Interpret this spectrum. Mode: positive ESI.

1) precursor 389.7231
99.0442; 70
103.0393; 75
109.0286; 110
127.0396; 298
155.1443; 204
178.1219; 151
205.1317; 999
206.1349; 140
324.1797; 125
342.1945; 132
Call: Low-mass fragments fit 155.1443 C10H19O+, 103.0393 C4H7O3+. No formula scored well. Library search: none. It comes off at 3.8 min.

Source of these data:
Source given for the study: food metagenome
Instrument: maXis
Preparation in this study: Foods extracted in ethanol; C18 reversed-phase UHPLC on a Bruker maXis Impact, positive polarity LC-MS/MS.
Material: food
Method: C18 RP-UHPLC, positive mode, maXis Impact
Dose: 1x dilution
Extract: ethanol
Project: FOOD Project - Plate 1
